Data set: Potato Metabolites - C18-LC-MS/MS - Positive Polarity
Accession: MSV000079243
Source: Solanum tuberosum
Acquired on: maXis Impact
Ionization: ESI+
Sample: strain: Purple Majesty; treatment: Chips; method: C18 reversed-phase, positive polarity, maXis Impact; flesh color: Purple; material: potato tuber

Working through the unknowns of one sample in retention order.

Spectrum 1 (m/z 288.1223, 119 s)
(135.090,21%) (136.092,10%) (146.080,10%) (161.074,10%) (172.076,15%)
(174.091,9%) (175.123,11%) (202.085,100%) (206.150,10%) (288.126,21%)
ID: C16H18NO4+; most likely C16H17NO4 as [M+H]+. No structure assigned.
Assigned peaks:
288.126: C16H18NO4+ precursor
202.085: C12H12NO2+ loss of C4H6O2
174.091: C11H12NO+
172.076: C11H10NO+
146.080: C6H12NO3+

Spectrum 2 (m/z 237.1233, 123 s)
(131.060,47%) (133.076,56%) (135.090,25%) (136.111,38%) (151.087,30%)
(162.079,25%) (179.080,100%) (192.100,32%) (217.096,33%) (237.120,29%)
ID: C12H17N2O3+; most likely C12H16N2O3 as [M+H]+. No structure assigned.
Assigned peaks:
179.080: C9H11N2O2+ loss of C3H6O
162.079: C9H10N2O+•
151.087: C8H11N2O+ loss of C4H6O2
136.111: C9H14N+
133.076: C8H9N2+
131.060: C8H7N2+

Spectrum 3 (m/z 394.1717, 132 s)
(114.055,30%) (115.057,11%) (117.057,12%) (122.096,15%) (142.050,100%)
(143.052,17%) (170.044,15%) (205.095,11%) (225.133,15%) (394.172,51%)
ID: Small ions: 142.050 C6H8NO3+, 122.096 C8H12N+, 114.055 C5H8NO2+.

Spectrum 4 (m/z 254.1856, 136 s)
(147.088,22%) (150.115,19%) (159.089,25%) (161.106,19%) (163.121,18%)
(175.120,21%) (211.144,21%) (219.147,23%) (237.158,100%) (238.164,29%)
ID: Tentative composition C13H24N3O2+.
Assigned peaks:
237.158: C13H21N2O2+ loss of NH3
219.147: C13H19N2O+ loss of H2O + NH3
211.144: C11H19N2O2+ loss of C2H5N
161.106: C10H13N2+ loss of C3H11NO2
150.115: C9H14N2+•

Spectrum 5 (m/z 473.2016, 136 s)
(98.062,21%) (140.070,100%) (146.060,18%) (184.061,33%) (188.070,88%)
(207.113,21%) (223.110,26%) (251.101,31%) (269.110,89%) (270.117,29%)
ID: Tentative composition C22H33O11+. The call may need more than this one scan. Much of the strong signal is not assigned to this ion.

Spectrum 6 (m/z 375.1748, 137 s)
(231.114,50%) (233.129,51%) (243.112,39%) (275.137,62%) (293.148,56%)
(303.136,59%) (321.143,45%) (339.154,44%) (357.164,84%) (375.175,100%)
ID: C16H27N2O8+; most likely C16H26N2O8 as [M+H]+. No structure assigned. A better scan would help confirm this.
Assigned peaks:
375.175: C16H27N2O8+ precursor
357.164: C16H25N2O7+ loss of H2O
339.154: C16H23N2O6+ loss of 2 H2O
321.143: C16H21N2O5+ loss of 3 H2O
303.136: C16H19N2O4+ loss of H8O4
293.148: C15H21N2O4+ loss of CH6O4
275.137: C15H19N2O3+
243.112: C14H15N2O2+
233.129: C13H17N2O2+
231.114: C13H15N2O2+

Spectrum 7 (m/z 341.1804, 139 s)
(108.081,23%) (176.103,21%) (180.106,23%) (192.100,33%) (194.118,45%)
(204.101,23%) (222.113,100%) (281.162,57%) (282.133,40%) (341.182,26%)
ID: Small ions: 108.081 C7H10N+.

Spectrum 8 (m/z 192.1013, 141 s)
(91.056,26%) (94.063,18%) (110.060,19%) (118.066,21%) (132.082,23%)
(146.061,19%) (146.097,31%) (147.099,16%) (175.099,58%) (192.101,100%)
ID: Composition C11H14NO2+; not identified further.

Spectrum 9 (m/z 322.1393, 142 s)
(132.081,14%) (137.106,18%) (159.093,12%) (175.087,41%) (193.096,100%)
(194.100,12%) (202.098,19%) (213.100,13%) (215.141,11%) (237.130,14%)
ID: Tentative composition C15H20N3O5+.
Assigned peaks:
215.141: C13H17N3+•
213.100: C10H15NO4+•
202.098: C11H12N3O+
193.096: C10H13N2O2+
175.087: C10H11N2O+
137.106: C8H13N2+
132.081: C9H10N+
Chance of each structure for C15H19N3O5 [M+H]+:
49% Carboquone, COC(COC(N)=O)C1=C(N2CC2)C(=O)C(C)=C(N2CC2)C1=O
51% not listed

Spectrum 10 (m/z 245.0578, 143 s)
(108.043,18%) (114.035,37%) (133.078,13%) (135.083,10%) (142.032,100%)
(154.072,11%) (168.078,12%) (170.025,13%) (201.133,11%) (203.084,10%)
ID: C9H13N2O4S+; most likely C9H12N2O4S as [M+H]+. No structure assigned. A better scan would help confirm this.
Assigned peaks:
168.078: C9H12O3+•
142.032: C6H8NOS+
108.043: C6H6NO+

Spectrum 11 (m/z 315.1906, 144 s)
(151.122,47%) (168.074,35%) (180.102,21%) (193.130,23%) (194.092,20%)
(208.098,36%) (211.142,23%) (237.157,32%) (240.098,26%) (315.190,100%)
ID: Candidate ion formulas, none certain: C15H27N2O5+ (75% of fragment height). If right, neutral C15H26N2O5, [M+H]+. Under C15H27N2O5+: main product ions: 180.102 C10H14NO2+, 151.122 C9H15N2+.

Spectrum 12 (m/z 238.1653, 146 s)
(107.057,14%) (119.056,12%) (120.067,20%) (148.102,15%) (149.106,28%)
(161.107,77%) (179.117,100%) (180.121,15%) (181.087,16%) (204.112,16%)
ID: Likely Argvalin, CC(C)c1ncc(CCCN=C(N)N)[nH]c1=O (C11H19N5O, [M+H]+).
Assigned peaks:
179.117: C10H15N2O+ loss of CH5N3
161.107: C10H13N2+ loss of CH7N3O
149.106: C9H13N2+ loss of C2H7N3O
120.067: C7H8N2+•
Chance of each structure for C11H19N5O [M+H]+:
72% Argvalin, CC(C)c1ncc(CCCN=C(N)N)[nH]c1=O
28% not listed

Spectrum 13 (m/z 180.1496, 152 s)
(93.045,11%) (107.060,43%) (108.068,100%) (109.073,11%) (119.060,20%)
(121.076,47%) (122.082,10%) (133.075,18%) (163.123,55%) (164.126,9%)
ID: C10H18N3+; most likely C10H17N3 as [M+H]+. No structure assigned.
Assigned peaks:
163.123: C10H15N2+ loss of NH3
121.076: C7H9N2+ loss of C3H9N
108.068: C6H8N2+•
107.060: C6H7N2+ loss of C4H11N
93.045: C5H5N2+ loss of C5H13N

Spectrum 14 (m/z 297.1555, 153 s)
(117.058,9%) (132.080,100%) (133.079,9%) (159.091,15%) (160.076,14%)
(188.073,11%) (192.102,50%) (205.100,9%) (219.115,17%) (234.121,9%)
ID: Tentative composition C13H21N4O4+.
Assigned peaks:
192.102: C11H14NO2+
160.076: C10H10NO+
159.091: C10H11N2+
132.080: C9H10N+
Chance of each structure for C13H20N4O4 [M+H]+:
15% COC(=O)C(CCCNC(=N)N)n1c(C=O)ccc1CO (in silico)
85% not listed

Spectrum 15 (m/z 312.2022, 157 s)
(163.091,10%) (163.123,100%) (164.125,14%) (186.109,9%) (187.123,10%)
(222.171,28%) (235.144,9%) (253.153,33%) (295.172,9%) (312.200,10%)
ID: Small ions: 163.123 C10H15N2+. Candidate ion formulas, none certain: C14H26N5O3+ (69% of fragment height).

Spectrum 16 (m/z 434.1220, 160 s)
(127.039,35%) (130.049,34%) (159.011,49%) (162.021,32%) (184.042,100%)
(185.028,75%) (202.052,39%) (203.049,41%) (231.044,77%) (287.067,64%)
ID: C16H24N3O9S+; most likely C16H23N3O9S as [M+H]+. No structure assigned.
Assigned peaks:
202.052: C8H12NO3S+
184.042: C8H10NO2S+
162.021: C5H8NO3S+
159.011: C6H7O3S+
130.049: C5H8NO3+
127.039: C6H7O3+

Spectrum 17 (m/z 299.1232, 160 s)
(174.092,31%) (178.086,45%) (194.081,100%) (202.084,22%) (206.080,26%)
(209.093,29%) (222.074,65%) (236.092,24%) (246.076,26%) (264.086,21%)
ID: Tentative composition C13H19N2O6+.
Assigned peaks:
264.086: C13H14NO5+ loss of H2O + NH3
246.076: C13H12NO4+ loss of 2 H2O + NH3
236.092: C12H14NO4+ loss of CH5NO2
222.074: C11H12NO4+ loss of C2H7NO2
209.093: C10H13N2O3+ loss of C3H6O3
206.080: C11H12NO3+ loss of C2H7NO3
194.081: C10H12NO3+
178.086: C10H12NO2+
174.092: C11H12NO+

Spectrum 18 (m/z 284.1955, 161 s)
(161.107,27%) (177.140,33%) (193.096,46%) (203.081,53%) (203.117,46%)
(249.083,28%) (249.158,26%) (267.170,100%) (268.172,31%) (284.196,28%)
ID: Tentative composition C14H26N3O3+. A better scan would help confirm this.

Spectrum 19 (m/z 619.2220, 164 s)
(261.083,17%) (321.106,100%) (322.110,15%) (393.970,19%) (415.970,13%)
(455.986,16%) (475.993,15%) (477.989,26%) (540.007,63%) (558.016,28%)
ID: Tentative composition C26H36N4NaO12+. Another ion of the same compound would help confirm this. Much of the strong signal is not assigned to this ion.

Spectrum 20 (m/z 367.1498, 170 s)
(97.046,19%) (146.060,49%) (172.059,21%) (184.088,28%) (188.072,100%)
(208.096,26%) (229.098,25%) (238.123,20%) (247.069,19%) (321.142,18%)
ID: Tentative composition C17H23N2O7+.
Assigned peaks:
321.142: C16H21N2O5+ loss of CH2O2
247.069: C9H13NO7+•
238.123: C16H16NO+
229.098: C13H13N2O2+
208.096: C11H14NO3+
188.072: C11H10NO2+
184.088: C13H12O+•
146.060: C9H8NO+

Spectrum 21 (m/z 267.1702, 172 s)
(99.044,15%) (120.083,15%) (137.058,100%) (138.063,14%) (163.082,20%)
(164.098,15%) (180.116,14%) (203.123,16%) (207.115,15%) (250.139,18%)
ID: C14H23N2O3+; most likely C14H22N2O3 as [M+H]+. No structure assigned.

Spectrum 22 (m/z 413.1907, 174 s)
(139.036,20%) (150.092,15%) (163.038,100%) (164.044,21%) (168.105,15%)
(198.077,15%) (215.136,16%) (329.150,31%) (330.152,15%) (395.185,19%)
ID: C19H29N2O8+; most likely C19H28N2O8 as [M+H]+. No structure assigned. A better scan would help confirm this.
Assigned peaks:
329.150: C18H21N2O4+ loss of CH8O4
198.077: C9H12NO4+
163.038: C9H7O3+
139.036: C2H7N2O5+
Chance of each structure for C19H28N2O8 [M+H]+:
12% O=C(C=Cc1ccc(O)c(O)c1)NCCCCNCC(=O)C(O)C(O)C(O)CO (in silico)
88% not listed

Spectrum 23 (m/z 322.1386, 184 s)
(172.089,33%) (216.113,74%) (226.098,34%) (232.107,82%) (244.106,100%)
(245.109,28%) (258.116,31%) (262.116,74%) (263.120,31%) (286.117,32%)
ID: Tentative composition C15H20N3O5+.
Assigned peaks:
286.117: C15H16N3O3+ loss of 2 H2O
244.106: C13H14N3O2+ loss of C2H6O3
232.107: C12H14N3O2+ loss of C3H6O3
226.098: C13H12N3O+ loss of C2H8O4
216.113: C12H14N3O+
172.089: C12H12O+•

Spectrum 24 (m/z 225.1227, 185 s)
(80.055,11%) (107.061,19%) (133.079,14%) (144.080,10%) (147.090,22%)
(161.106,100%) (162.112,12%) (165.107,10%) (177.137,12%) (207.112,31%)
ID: C11H17N2O3+; most likely C11H16N2O3 as [M+H]+. No structure assigned.
Assigned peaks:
207.112: C11H15N2O2+ loss of H2O
161.106: C10H13N2+ loss of CH2O2 + H2O
147.090: C9H11N2+ loss of C2H6O3
144.080: C10H10N+ loss of CH7NO3
107.061: C6H7N2+

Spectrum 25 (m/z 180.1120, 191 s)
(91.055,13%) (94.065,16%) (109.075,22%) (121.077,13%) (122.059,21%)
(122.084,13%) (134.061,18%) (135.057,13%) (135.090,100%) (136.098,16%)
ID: Tentative composition C9H14N3O+. A better scan would help confirm this.

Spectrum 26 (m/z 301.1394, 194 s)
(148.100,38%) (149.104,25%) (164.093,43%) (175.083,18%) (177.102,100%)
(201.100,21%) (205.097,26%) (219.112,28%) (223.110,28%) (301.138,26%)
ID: Candidate ion formulas, none certain: C13H21N2O6+ (87% of fragment height).

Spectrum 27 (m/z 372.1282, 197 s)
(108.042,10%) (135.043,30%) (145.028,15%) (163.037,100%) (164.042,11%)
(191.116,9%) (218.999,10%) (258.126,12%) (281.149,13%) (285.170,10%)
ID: Composition C16H22NO9+; not identified further. A better scan would help confirm this. Much of the strong signal is not assigned to this ion.

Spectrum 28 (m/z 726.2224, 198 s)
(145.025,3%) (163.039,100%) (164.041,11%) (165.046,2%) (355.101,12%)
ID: Likely Chlorogenic Acid, O=C(C=Cc1ccc(O)c(O)c1)OC1CC(O)(C(=O)O)CC(O)C1O or a close isomer (C16H18O9, [2M+NH4]+). Another ion of the same compound would help confirm this.
Assigned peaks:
355.101: C16H19O9+
163.039: C9H7O3+

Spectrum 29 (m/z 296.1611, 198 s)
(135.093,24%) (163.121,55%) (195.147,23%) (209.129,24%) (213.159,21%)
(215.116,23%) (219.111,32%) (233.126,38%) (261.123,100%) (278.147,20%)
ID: Losses from the precursor: H2O + NH3 to 261.123. Candidate ion formulas, none certain: C12H27NO5P+ (70% of fragment height). If right, neutral C12H26NO5P, [M+H]+. Under C12H27NO5P+: fragment formulas: 261.123 C12H22O4P+, 209.129 C9H22O3P+.

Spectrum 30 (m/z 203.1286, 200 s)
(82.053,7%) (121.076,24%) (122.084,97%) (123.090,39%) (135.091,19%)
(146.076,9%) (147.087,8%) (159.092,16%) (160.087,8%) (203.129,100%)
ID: Small ions: 135.091 C8H11N2+, 121.076 C7H9N2+.

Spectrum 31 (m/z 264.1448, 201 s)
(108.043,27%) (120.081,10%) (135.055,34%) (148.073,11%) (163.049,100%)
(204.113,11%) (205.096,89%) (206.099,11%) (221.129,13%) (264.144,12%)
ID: Tentative composition C12H18N5O2+.
Assigned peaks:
264.144: C12H18N5O2+ precursor
205.096: C11H13N2O2+ loss of CH5N3
204.113: C11H14N3O+ loss of CH4N2O
163.049: C8H7N2O2+
135.055: C7H7N2O+
120.081: C8H10N+
108.043: C6H6NO+

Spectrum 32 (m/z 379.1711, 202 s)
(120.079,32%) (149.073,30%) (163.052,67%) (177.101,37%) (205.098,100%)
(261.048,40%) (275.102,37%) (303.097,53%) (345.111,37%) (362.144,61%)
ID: Losses from the precursor: NH3 to 362.144.

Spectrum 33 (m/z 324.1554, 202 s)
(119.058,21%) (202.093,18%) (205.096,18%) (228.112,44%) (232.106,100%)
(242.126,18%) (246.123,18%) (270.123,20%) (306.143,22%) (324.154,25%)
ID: Tentative composition C15H22N3O5+.
Assigned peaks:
324.154: C15H22N3O5+ precursor
306.143: C15H20N3O4+ loss of H2O
270.123: C15H16N3O2+ loss of 3 H2O
246.123: C13H16N3O2+ loss of C2H6O3
242.126: C11H18N2O4+•
232.106: C12H14N3O2+ loss of C3H8O3
228.112: C13H14N3O+ loss of C2H8O4
205.096: C11H13N2O2+

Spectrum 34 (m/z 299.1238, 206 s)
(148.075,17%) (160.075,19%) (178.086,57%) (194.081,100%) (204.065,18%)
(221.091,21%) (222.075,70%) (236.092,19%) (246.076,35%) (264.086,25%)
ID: Tentative composition C13H19N2O6+.
Assigned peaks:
264.086: C13H14NO5+ loss of H2O + NH3
246.076: C13H12NO4+ loss of 2 H2O + NH3
236.092: C12H14NO4+ loss of CH5NO2
222.075: C11H12NO4+ loss of C2H7NO2
221.091: C11H13N2O3+ loss of C2H6O3
204.065: C11H10NO3+ loss of C2H9NO3
194.081: C10H12NO3+
178.086: C10H12NO2+
160.075: C10H10NO+
148.075: C9H10NO+
